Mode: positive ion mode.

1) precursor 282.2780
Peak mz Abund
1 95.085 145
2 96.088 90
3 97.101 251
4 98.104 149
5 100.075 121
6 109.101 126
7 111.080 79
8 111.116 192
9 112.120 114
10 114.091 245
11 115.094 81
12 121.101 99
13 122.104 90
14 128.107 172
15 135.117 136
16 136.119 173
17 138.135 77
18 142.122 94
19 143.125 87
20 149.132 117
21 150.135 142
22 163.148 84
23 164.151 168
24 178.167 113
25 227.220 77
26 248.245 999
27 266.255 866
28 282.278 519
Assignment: Composition C18H36NO+; not identified further. Observed at 624 s.

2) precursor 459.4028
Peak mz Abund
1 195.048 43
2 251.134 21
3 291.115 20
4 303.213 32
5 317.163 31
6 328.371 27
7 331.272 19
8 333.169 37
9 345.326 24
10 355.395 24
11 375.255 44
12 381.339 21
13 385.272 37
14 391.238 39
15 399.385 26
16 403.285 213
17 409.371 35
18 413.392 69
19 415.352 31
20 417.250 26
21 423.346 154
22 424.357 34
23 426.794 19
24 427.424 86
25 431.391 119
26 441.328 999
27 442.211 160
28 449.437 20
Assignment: Best ion formula, uncertain: C27H55O5+. A better scan would help confirm this. Some main peaks are unassigned, so the spectrum may be mixed. Observed at 645 s.

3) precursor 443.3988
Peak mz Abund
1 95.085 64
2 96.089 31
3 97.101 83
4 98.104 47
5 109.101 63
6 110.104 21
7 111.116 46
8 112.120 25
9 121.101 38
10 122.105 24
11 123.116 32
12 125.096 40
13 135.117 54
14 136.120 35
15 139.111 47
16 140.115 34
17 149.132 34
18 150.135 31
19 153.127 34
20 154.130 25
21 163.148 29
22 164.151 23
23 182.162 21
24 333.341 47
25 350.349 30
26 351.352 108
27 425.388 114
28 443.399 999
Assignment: Best ion formula, uncertain: C27H53O4+. What was isolated is the M+2 isotope of that ion. Observed at 647 s.

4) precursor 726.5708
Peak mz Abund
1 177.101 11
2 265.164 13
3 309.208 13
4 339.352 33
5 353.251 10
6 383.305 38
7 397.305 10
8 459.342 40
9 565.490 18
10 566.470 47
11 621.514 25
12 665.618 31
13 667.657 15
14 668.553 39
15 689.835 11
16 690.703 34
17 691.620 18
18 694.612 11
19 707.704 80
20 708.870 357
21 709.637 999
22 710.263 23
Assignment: Best ion formula, uncertain: C38H80NO11+. A better scan would help confirm this. Some main peaks are unassigned, so the spectrum may be mixed. Observed at 634 s.

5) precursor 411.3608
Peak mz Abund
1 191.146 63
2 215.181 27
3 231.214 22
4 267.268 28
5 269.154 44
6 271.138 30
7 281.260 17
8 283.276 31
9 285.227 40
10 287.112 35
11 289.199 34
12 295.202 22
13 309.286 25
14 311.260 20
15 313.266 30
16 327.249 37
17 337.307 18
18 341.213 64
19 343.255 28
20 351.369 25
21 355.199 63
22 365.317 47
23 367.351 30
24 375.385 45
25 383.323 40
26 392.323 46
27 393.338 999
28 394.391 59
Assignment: Best ion formula, uncertain: C29H47O+. A better scan would help confirm this. Some main peaks are unassigned, so the spectrum may be mixed. Observed at 646 s.

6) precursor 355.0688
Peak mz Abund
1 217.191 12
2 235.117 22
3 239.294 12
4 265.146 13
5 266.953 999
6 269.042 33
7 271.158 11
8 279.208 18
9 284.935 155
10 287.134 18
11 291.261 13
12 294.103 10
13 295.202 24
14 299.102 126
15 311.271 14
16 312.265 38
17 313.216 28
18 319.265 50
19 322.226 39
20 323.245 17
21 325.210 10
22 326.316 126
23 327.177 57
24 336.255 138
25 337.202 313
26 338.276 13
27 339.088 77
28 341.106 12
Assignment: Reads as siloxane background ion. A better scan would help confirm this. Confidence 0.93. Observed at 626 s.

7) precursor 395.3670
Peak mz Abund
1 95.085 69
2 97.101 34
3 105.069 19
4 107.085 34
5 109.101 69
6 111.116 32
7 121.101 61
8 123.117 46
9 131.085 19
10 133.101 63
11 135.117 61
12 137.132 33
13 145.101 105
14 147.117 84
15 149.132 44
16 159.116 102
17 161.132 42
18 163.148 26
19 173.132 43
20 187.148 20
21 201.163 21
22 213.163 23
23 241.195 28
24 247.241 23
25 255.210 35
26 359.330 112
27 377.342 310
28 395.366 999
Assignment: By mass alone: 173.132 C13H17+, 163.148 C12H19+, 161.132 C12H17+, 159.116 C12H15+, 149.132 C11H17+, 147.117 C11H15+, 145.101 C11H13+, 137.132 C10H17+, 135.117 C10H15+, 133.101 C10H13+, 131.085 C10H11+, 123.117 C9H15+, 121.101 C9H13+, 111.116 C8H15+, 109.101 C8H13+, 107.085 C8H11+, 105.069 C8H9+, 97.101 C7H13+, 95.085 C7H11+. Observed at 640 s.

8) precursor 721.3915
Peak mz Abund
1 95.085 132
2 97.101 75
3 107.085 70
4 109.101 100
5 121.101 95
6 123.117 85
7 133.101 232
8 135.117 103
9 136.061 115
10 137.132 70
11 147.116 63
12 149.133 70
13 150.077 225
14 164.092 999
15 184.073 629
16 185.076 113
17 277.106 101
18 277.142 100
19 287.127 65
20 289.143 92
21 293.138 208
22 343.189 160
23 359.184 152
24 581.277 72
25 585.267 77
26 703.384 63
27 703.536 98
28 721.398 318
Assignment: By mass alone: 164.092 C7H10N5+, 150.077 C6H8N5+, 147.116 C11H15+, 137.132 C10H17+, 136.061 C5H6N5+, 135.117 C10H15+, 133.101 C10H13+, 123.117 C9H15+, 121.101 C9H13+, 109.101 C8H13+, 107.085 C8H11+, 97.101 C7H13+, 95.085 C7H11+. Observed at 617 s.

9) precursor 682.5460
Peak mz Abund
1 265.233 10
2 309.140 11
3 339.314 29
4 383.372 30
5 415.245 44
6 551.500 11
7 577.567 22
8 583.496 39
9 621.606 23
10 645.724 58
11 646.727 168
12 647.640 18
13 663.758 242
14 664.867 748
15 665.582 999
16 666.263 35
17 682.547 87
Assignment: Reads as inorganic or metal-containing ion. Confidence 0.80. Observed at 643 s.

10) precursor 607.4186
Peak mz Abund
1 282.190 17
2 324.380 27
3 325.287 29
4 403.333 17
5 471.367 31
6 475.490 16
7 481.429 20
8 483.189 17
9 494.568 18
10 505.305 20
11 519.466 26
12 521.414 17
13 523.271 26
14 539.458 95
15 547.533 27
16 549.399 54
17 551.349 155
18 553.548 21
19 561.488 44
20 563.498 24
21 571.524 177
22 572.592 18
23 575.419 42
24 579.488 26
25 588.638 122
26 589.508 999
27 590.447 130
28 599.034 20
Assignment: Best ion formula, uncertain: C35H59O8+. A better scan would help confirm this. Some main peaks are unassigned, so the spectrum may be mixed. Observed at 655 s.

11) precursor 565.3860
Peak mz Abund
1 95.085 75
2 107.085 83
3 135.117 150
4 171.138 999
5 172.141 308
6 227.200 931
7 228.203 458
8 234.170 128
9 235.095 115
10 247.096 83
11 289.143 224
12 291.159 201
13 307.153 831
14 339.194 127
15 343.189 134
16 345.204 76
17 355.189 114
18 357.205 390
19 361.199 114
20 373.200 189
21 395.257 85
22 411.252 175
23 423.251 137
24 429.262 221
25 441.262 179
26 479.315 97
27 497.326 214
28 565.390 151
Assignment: Best ion formula, uncertain: C36H53O5+. Confidence 0.74. Observed at 652 s.
Peak formulas, by exact mass: 95.085 = C7H11+; 107.085 = C8H11+; 135.117 = C10H15+; 171.138 = C10H19O2+; 227.200 = C14H27O2+; 235.095 = C13H15O4+; 247.096 = C14H15O4+; 289.143 = C17H21O4+; 291.159 = C17H23O4+; 307.153 = C17H23O5+; 339.194 = C22H27O3+; 343.189 = C21H27O4+; 345.204 = C21H29O4+; 355.189 = C22H27O4+; 357.205 = C22H29O4+; 361.199 = C21H29O5+; 373.200 = C22H29O5+ (C14H24 lost); 395.257 = C26H35O3+ (C10H18O2 lost); 411.252 = C26H35O4+ (C10H18O lost); 423.251 = C27H35O4+ (C9H18O lost); 429.262 = C26H37O5+ (C10H16 lost); 441.262 = C27H37O5+ (C9H16 lost); 479.315 = C31H43O4+ (C5H10O lost); 497.326 = C31H45O5+ (C5H8 lost); 565.390 = precursor

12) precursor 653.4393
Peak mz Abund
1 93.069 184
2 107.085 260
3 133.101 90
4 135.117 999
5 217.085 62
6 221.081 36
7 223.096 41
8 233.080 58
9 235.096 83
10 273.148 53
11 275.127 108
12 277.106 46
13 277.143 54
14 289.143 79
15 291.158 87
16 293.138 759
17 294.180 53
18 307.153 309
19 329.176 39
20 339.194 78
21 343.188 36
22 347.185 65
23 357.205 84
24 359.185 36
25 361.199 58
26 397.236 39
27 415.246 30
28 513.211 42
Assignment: Candidate ion formulas, none certain: C40H61O7+ (score 0.78, explains 97%). If right, neutral C40H60O7, [M+H]+. Under C40H61O7+: fragment formulas: 361.199 C21H29O5+, 357.205 C22H29O4+, 347.185 C20H27O5+, 339.194 C22H27O3+, 307.153 C17H23O5+, 293.138 C16H21O5+, 291.158 C17H23O4+, 289.143 C17H21O4+, 277.143 C16H21O4+, 277.106 C15H17O5+, 275.127 C16H19O4+, 273.148 C17H21O3+, 235.096 C13H15O4+, 233.080 C13H13O4+, 223.096 C12H15O4+, 217.085 C13H13O3+, 135.117 C10H15+, 133.101 C10H13+, 107.085 C8H11+, 93.069 C7H9+. Observed at 620 s.

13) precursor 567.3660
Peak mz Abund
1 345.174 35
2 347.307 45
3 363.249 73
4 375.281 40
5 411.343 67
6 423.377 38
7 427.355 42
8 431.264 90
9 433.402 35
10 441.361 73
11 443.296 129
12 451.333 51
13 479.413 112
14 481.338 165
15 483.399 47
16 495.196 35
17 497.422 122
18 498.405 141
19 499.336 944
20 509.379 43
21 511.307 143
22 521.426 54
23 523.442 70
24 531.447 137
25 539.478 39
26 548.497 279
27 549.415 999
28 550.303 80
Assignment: Best ion formula, uncertain: C35H51O6+. A better scan would help confirm this. Some main peaks are unassigned, so the spectrum may be mixed. Observed at 657 s.

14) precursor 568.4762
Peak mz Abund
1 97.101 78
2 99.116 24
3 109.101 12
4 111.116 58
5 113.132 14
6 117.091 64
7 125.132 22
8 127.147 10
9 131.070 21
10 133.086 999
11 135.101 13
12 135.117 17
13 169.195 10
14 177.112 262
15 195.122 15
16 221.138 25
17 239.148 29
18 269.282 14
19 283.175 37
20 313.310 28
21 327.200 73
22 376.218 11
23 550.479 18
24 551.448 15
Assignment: [M+NH4]+ of C30H62O8; a weak lead is CCCCCCCCCCCCCCCCOCCOCCOCCOCCOCCOCCOCCO or something close to it. Class: Organooxygen compounds. Confidence 0.64. Observed at 655 s.
Chance of each structure for C30H62O8 [M+NH4]+: CCCCCCCCCCCCCCCCOCCOCCOCCOCCOCCOCCOCCO: 64%; something else: 36%
Peak formulas, by exact mass: 97.101 = C7H13+; 111.116 = C8H15+; 117.091 = C6H13O2+; 327.200 = C14H31O8+

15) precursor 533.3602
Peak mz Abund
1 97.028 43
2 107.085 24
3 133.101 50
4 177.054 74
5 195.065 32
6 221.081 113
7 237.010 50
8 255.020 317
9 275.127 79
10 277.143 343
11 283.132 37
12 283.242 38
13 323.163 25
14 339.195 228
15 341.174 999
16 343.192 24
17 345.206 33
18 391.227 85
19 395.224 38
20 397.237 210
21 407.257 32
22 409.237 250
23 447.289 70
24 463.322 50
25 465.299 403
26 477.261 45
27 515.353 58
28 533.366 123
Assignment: Best ion formula, uncertain: C35H49O4+. Confidence 0.87. Observed at 658 s.
Peak formulas, by exact mass: 97.028 = C5H5O2+; 133.101 = C10H13+; 177.054 = C10H9O3+; 221.081 = C12H13O4+; 275.127 = C16H19O4+; 277.143 = C16H21O4+; 339.195 = C22H27O3+ (C13H22O lost); 341.174 = C21H25O4+ (C14H24 lost); 391.227 = C26H31O3+ (C9H18O lost); 397.237 = C25H33O4+ (C10H16 lost); 409.237 = C26H33O4+ (C9H16 lost); 447.289 = C30H39O3+ (C5H10O lost); 465.299 = C30H41O4+ (C5H8 lost); 533.366 = precursor

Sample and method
Source given for the study: soil microbial community
Mass spectrometer: LTQ Orbitrap Velos Pro
Preparation in this study: Soil extracted with MPLEx (chloroform/methanol/water); lipid layer analysed by reversed-phase LC-MS/MS (CSH C18, 34 min gradient) on an LTQ Orbitrap Velos Pro, positive mode, HCD and CID.
Treatment: dry soil, no rewetting
Material: arid grassland soil
Time: 0 min after wet-up
Method: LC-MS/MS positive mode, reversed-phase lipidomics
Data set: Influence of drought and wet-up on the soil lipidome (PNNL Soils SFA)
Tags: soil lipidomics, drought, wet-up
